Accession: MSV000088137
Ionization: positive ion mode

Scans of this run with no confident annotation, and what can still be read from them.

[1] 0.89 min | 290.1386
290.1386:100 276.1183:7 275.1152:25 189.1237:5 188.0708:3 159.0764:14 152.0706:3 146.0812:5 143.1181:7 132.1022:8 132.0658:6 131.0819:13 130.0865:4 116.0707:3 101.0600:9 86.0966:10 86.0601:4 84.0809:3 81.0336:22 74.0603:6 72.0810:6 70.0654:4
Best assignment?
Ion formula probably C16H20NO4+.
Annotated peaks: 70.0654 = C4H8N+ | 72.0810 = C4H10N+ | 74.0603 = C3H8NO+ | 81.0336 = C5H5O+ | 84.0809 = C5H10N+ | 86.0601 = C4H8NO+ | 86.0966 = C5H12N+ | 101.0600 = C5H9O2+ loss of C11H11NO2 | 116.0707 = C5H10NO2+ loss of C11H10O2 | 130.0865 = C6H12NO2+ loss of C10H8O2 | 132.0658 = C5H10NO3+ loss of C11H10O | 132.1022 = C6H14NO2+ loss of C10H6O2 | 146.0812 = C6H12NO3+ loss of C10H8O | 152.0706 = C8H10NO2+ loss of C8H10O2 | 188.0708 = C11H10NO2+ loss of C5H10O2 | 275.1152 = C15H17NO4+• | 290.1386 = C16H20NO4+ (precursor)

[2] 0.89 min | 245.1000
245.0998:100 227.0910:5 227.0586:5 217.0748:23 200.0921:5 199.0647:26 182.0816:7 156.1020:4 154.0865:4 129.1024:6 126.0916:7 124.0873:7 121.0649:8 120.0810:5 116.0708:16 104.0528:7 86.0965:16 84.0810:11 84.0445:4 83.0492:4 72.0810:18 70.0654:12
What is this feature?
Low-mass fragments fit 154.0865 C8H12NO2+, 129.1024 C6H13N2O+, 126.0916 C7H12NO+, 124.0873 C6H10N3+, 121.0649 C8H9O+, 120.0810 C8H10N+, 116.0708 C5H10NO2+, 86.0965 C5H12N+, 84.0810 C5H10N+, 84.0445 C4H6NO+, 83.0492 C5H7O+, 72.0810 C4H10N+, 70.0654 C4H8N+. Often a marker: 120.0810 (phenylalanine immonium), 86.0965 (leucine or isoleucine immonium), 84.0810 (lysine or pipecolate immonium); isomers are possible.

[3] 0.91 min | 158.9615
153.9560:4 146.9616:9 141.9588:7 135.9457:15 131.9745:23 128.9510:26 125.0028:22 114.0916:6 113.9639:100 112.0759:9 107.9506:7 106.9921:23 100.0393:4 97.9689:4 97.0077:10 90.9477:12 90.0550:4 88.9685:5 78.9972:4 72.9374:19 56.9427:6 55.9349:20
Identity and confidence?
Reads as inorganic or metal-containing ion.
